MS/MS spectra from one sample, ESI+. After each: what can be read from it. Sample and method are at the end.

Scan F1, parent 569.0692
[196.996,23] C9H10Br+
[237.091,6] C16H13O2+
[273.027,7] C15H14Br+
[281.296,19]
[282.278,49]
[283.281,6]
[321.163,10]
[322.136,8]
[335.180,28]
[350.205,22]
[353.154,7]
[354.159,7]
[409.218,20]
[433.080,100] C25H22BrO2+
[461.147,29] C28H30BrO+
[489.144,72] C29H30BrO2+
[537.538,6]
[569.064,10] precursor
Call: Ion C29H31Br2O2+, likely [M+H]+ of C29H30Br2O2; structure open. Confidence 0.74. Retention 11.2 min.

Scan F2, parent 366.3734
[81.070,28] C6H9+
[83.086,44] C6H11+
[93.070,13] C7H9+
[95.086,45] C7H11+
[97.065,12] C6H9O+
[97.101,61] C7H13+
[104.973,7]
[107.085,11] C8H11+
[109.101,13] C8H13+
[111.117,12] C8H15+
[114.091,14] C6H12NO+
[121.101,9] C9H13+
[123.118,12] C9H15+
[135.117,24] C10H15+
[149.132,8] C11H17+
[331.336,32] C24H43+
[349.348,30] C24H45O+
[366.374,100] precursor
Call: Ion C24H48NO+, likely [M+H]+ of C24H47NO; structure open. Likely class: Fatty Acyls. Confidence 0.85. Retention 11.2 min.

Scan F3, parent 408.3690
[83.086,7] C6H11+
[85.101,100] C6H13+
[89.060,25]
[97.101,4] C7H13+
[99.117,11] C7H15+
[101.096,2]
[111.117,3]
[117.091,41] C6H13O2+
[133.086,14]
[139.149,3]
[141.164,16] C10H21+
[167.085,2]
[175.133,8] C9H19O3+
[195.123,30] C8H19O5+
[199.206,3]
[251.186,4]
[257.248,3]
[391.342,20] C22H47O5+
Call: [M+NH4]+ of C22H46O5; a weak lead is 2-[2-[2-(2-tetradecoxyethoxy)ethoxy]ethoxy]ethanol, CCCCCCCCCCCCCCOCCOCCOCCOCCO or something close to it. Likely class: Organooxygen compounds. Confidence 0.51. Retention 11.3 min.
Structure candidates for C22H46O5 [M+NH4]+, most likely first: CCCCCCCCCCOCC(C)OCC(C)OCC(C)OCC(C)O (0.25); 2-[2-[2-(2-tetradecoxyethoxy)ethoxy]ethoxy]ethanol, CCCCCCCCCCCCCCOCCOCCOCCOCCO (0.14); 1-[2-[2-[2-(2-butoxyethoxy)ethoxy]ethoxy]ethoxy]decane, CCCCCCCCCCOCCOCCOCCOCCOCCCC (0.10); none of these (0.51)

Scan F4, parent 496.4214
[83.086,4]
[85.101,17] C6H13+
[87.044,2]
[89.060,100]
[97.101,5] C7H13+
[107.071,2]
[111.117,3]
[117.091,3]
[125.133,2]
[133.086,50]
[177.112,15]
[195.123,2]
[239.149,2]
[283.175,14] C12H27O7+
[285.279,7]
[329.305,3]
[447.350,2]
[479.395,18] C26H55O7+
Call: [M+NH4]+ of C26H54O7; a weak lead is 3,6,9,12,15,18-Hexaoxadotriacontan-1-ol, CCCCCCCCCCCCCCOCCOCCOCCOCCOCCOCCO or something close to it. Likely class: Organooxygen compounds. Confidence 0.59. Retention 11.3 min.
Structure candidates for C26H54O7 [M+NH4]+, most likely first: 3,6,9,12,15,18-Hexaoxadotriacontan-1-ol, CCCCCCCCCCCCCCOCCOCCOCCOCCOCCOCCO (0.59); none of these (0.41)

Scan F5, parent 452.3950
[83.086,3]
[85.101,16] C6H13+
[87.044,2]
[89.060,100]
[97.101,5] C7H13+
[99.117,1]
[107.070,2]
[111.117,3]
[117.091,2]
[133.086,55]
[151.097,5] C6H15O4+
[177.112,11]
[195.123,3]
[239.149,22] C10H23O6+
[285.279,4]
[329.305,2]
[435.368,29] C24H51O6+
[447.346,2]
Call: [M+NH4]+ of C24H50O6; a weak lead is CCCCCCCCCCCCCCOCCOCCOCCOCCOCCO or something close to it. Likely class: Organooxygen compounds. Confidence 0.54. Retention 11.4 min.
Structure candidates for C24H50O6 [M+NH4]+, most likely first: CCCCCCCCCCCCCCOCCOCCOCCOCCOCCO (0.54); none of these (0.46)

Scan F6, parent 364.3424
[83.086,2]
[85.101,16] C6H13+
[89.060,100]
[97.101,3]
[99.117,2]
[107.070,6] C4H11O3+
[111.117,2]
[133.086,27]
[151.097,67] C6H15O4+
[285.278,2]
[347.316,20] C20H43O4+
Call: [M+NH4]+ of C20H42O4; a weak lead is 2-[2-(2-tetradecoxyethoxy)ethoxy]ethanol, CCCCCCCCCCCCCCOCCOCCOCCO or something close to it. Likely class: Organooxygen compounds. Confidence 0.61. Retention 11.4 min.
Structure candidates for C20H42O4 [M+NH4]+, most likely first: 2-[2-(2-tetradecoxyethoxy)ethoxy]ethanol, CCCCCCCCCCCCCCOCCOCCOCCO (0.61); none of these (0.39)

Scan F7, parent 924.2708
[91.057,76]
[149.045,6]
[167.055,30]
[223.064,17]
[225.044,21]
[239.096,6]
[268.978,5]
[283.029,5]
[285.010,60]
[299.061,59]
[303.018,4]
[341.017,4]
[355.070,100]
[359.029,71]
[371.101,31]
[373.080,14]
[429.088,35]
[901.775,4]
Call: Reads as siloxane background ion. Confidence 0.95. Retention 11.4 min.

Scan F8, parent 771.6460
[81.070,59] C6H9+
[83.086,25] C6H11+
[93.070,26] C7H9+
[95.086,45] C7H11+
[97.101,28] C7H13+
[107.085,33] C8H11+
[109.101,15] C8H13+
[121.101,21] C9H13+
[163.148,27] C12H19+
[167.056,42] C5H11O6+
[173.133,28] C13H17+
[175.148,39] C13H19+
[221.085,15]
[225.043,63]
[239.095,100] C15H13NO2+•
[295.102,34]
[299.062,47]
[369.121,37]
Call: Ion formula probably C44H87N2O8+. This ion alone may not settle the call. Confidence 0.52. Retention 11.4 min.

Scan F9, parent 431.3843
[81.070,14] C6H9+
[83.086,15] C6H11+
[95.086,16] C7H11+
[97.101,5] C7H13+
[102.091,4]
[104.073,3]
[107.085,13] C8H11+
[109.101,14] C8H13+
[121.102,4] C9H13+
[149.133,4]
[163.149,14] C12H19+
[167.071,13] C9H11O3+
[173.133,4]
[175.148,15] C13H19+
[310.309,100] C20H40NO+
[311.294,7] C20H39O2+
[312.297,35]
[386.363,16] C23H48NO3+
Call: Ion formula probably C24H51N2O4+. This ion alone may not settle the call. Confidence 0.53. Retention 11.4 min.

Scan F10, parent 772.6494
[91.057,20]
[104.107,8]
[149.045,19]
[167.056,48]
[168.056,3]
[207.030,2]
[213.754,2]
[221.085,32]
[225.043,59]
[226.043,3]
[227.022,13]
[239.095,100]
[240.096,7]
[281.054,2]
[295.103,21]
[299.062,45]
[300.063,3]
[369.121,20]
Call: Reads as siloxane background ion. Confidence 0.95. Retention 11.4 min.

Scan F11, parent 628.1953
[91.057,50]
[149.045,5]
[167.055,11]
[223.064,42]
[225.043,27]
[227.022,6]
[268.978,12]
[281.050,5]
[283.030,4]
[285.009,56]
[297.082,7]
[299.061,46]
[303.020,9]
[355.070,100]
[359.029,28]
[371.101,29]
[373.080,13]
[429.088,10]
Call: Reads as siloxane background ion. Confidence 0.95. Retention 11.5 min.

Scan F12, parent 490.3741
[81.070,11] C6H9+
[83.049,9] C5H7O+
[83.086,6] C6H11+
[85.101,9] C6H13+
[95.086,13] C7H11+
[97.065,3]
[97.101,3]
[109.101,9] C8H13+
[111.044,43] C6H7O2+
[115.075,18] C6H11O2+
[123.117,2]
[129.055,18] C6H9O3+
[143.071,13] C7H11O3+
[161.081,12] C7H13O4+
[185.081,8] C9H13O4+
[217.107,12] C10H17O5+
[313.273,92] C19H37O3+
[455.336,100] C26H47O6+
Call: [M+NH4]+ of C26H48O7; a weak lead is CCCCCCCCCCCC(=O)OC(CO)COC(=O)CCCCCCCC(=O)OCC or something close to it. Likely class: Glycerolipids. Confidence 0.53. Retention 11.5 min.

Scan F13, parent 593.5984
[309.326,31] C20H41N2+
[310.310,100] C20H40NO+
[327.337,21] C20H43N2O+
[593.599,8] precursor
Call: Likely CCCCCCCCCCCCCCCCCC(=O)NCCNC(=O)CCCCCCCCCCCCCCCCC or a close isomer (C38H76N2O2, [M+H]+). Likely class: Fatty Acyls. Confidence 0.75. Retention 11.5 min.
Structure candidates for C38H76N2O2 [M+H]+, most likely first: CCCCCCCCCCCCCCCCCC(=O)NCCNC(=O)CCCCCCCCCCCCCCCCC (0.75); none of these (0.25)

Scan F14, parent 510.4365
[83.086,2]
[85.101,18] C6H13+
[89.060,100]
[97.101,6] C7H13+
[107.070,3]
[111.117,2]
[113.132,2]
[133.086,54]
[177.112,14]
[221.140,1]
[239.149,2]
[283.175,15] C12H27O7+
[299.295,3]
[343.321,2]
[447.347,2]
[451.885,2]
[464.679,2]
[493.411,20] C27H57O7+
Call: [M+NH4]+ of C27H56O7; a weak lead is CCCCCCCCCCCCCCCOCCOCCOCCOCCOCCOCCO or something close to it. Likely class: Organooxygen compounds. Confidence 0.50. Retention 11.6 min.
Structure candidates for C27H56O7 [M+NH4]+, most likely first: CCCCCCCCCCCCCCCOCCOCCOCCOCCOCCOCCO (0.50); none of these (0.50)

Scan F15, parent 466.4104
[83.086,2]
[85.101,15] C6H13+
[87.044,3]
[89.060,100]
[97.101,5] C7H13+
[107.070,1]
[111.117,1]
[117.091,1]
[133.086,48]
[151.097,6] C6H15O4+
[177.112,9]
[195.122,3]
[221.138,1]
[239.127,1]
[239.149,24] C10H23O6+
[299.294,2]
[343.319,1]
[449.384,20] C25H53O6+
Call: [M+NH4]+ of C25H52O6; a weak lead is CCCCCCCCCCCCCCCOCCOCCOCCOCCOCCO or something close to it. Likely class: Organooxygen compounds. Confidence 0.54. Retention 11.6 min.
Structure candidates for C25H52O6 [M+NH4]+, most likely first: CCCCCCCCCCCCCCCOCCOCCOCCOCCOCCO (0.54); none of these (0.46)

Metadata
Source given for the study: environmental samples
MS platform: Q Exactive
Method: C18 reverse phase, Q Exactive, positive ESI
Extract: solid phase extraction (PPL), methanol
Material: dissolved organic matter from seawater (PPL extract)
Title: Lab ETNP 2017 and 2018
